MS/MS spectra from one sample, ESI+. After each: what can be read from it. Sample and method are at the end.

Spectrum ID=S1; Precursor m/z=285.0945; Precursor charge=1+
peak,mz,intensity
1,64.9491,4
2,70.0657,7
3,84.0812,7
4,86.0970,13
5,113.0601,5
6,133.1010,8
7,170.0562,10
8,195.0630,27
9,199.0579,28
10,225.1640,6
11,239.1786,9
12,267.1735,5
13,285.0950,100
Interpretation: By mass alone: 170.0562 C6H8N3O3+, 133.1010 C10H13+, 113.0601 C6H9O2+, 84.0812 C5H10N+, 70.0657 C4H8N+. Possible markers: 84.0812 (lysine or pipecolate immonium), 70.0657 (proline immonium). Ranked ion formulas (unconfirmed): C9H13N6O5+, score 0.38. Observed at 2.7 min.

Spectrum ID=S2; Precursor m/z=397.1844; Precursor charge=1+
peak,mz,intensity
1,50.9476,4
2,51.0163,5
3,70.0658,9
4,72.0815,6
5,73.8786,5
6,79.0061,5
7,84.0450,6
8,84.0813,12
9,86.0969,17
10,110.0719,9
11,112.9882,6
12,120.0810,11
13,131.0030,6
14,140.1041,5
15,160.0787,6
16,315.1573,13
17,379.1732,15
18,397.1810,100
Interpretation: By mass alone: 120.0810 C8H10N+, 110.0719 C5H8N3+, 86.0969 C5H12N+, 84.0813 C5H10N+, 84.0450 C4H6NO+. Possible markers: 120.0810 (phenylalanine immonium), 110.0719 (histidine immonium), 86.0969 (leucine or isoleucine immonium). Observed at 2.7 min.

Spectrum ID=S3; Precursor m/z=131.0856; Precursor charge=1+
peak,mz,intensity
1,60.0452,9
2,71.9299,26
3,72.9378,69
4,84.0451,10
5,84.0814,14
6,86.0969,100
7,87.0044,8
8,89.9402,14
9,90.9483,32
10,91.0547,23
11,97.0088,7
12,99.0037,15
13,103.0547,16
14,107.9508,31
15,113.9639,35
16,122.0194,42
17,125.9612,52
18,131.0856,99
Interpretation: Losses from the precursor: C2H4 to 103.0547. By mass alone: 103.0547 C8H7+, 91.0547 C7H7+. Possible markers: 91.0547 (benzyl or tropylium). Observed at 2.8 min.

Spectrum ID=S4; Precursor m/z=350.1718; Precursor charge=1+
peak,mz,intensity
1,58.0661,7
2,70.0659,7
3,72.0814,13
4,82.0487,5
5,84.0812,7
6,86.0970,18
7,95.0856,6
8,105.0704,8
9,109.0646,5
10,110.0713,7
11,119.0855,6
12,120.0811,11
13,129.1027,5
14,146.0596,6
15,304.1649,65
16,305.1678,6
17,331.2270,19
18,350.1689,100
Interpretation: By mass alone: 120.0811 C8H10N+, 105.0704 C8H9+, 86.0970 C5H12N+, 84.0812 C5H10N+, 72.0814 C4H10N+. Possible markers: 120.0811 (phenylalanine immonium), 86.0970 (leucine or isoleucine immonium). Observed at 2.8 min.

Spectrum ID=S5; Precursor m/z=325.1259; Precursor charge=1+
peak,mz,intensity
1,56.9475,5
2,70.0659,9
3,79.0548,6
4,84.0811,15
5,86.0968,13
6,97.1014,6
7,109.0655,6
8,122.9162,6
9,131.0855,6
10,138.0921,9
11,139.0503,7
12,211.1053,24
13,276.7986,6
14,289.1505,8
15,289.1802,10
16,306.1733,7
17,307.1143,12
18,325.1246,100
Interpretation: Losses from the precursor: HCl to 289.1505. By mass alone: 139.0503 C6H7N2O2+, 138.0921 C8H12NO+, 86.0968 C5H12N+, 84.0811 C5H10N+, 79.0548 C6H7+. Possible markers: 86.0968 (leucine or isoleucine immonium), 84.0811 (lysine or pipecolate immonium). Observed at 2.8 min.

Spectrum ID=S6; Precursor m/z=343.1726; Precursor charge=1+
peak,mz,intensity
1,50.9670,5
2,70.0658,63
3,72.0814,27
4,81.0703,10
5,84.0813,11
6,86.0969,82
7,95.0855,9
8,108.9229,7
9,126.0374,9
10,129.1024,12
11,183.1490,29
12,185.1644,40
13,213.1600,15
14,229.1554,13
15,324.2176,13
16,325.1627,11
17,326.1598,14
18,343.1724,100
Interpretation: Losses from the precursor: H2O to 325.1627. By mass alone: 129.1024 C6H13N2O+, 86.0969 C5H12N+, 84.0813 C5H10N+, 72.0814 C4H10N+, 70.0658 C4H8N+. Possible markers: 86.0969 (leucine or isoleucine immonium), 70.0658 (proline immonium). Ranked ion formulas (unconfirmed): C13H23N6O5+, score 0.84. If right, neutral C13H22N6O5, [M+H]+. Observed at 2.8 min.

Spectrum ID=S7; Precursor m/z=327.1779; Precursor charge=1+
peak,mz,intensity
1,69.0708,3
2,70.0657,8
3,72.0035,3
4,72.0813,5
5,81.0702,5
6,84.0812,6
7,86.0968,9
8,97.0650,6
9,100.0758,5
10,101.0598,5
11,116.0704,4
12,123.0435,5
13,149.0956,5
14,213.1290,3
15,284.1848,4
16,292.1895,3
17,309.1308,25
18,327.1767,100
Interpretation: By mass alone: 97.0650 C6H9O+, 86.0968 C5H12N+, 84.0812 C5H10N+, 72.0813 C4H10N+, 70.0657 C4H8N+. Possible markers: 86.0968 (leucine or isoleucine immonium), 84.0812 (lysine or pipecolate immonium), 70.0657 (proline immonium). Observed at 2.8 min.

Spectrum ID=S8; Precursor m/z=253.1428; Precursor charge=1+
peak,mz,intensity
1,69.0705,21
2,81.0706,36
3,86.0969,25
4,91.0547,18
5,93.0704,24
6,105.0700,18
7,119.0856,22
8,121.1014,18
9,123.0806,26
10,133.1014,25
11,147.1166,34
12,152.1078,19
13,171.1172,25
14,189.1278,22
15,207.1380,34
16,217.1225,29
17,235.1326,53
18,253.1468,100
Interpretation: Losses from the precursor: H2O to 235.1326, 2 H2O to 217.1225, CH2O2 to 207.1380, CH2O2 + H2O to 189.1278. By mass alone: 133.1014 C10H13+, 123.0806 C8H11O+, 93.0704 C7H9+, 86.0969 C5H12N+, 81.0706 C6H9+. Possible markers: 86.0969 (leucine or isoleucine immonium). Observed at 2.8 min.

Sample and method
Species: Rattus norvegicus
Instrument: Q Exactive
Sample: treatment: control diet; extract: methanol-water methanol-water (1:1); strain: Sprague Dawley; time: time point 2; latitude and longitude as deposited: 42.06 N, 87.67 W; method: C18 reverse phase, positive mode, Q Exactive; material: feces
Project: ONR Primary - Stool and Plasma
Keywords: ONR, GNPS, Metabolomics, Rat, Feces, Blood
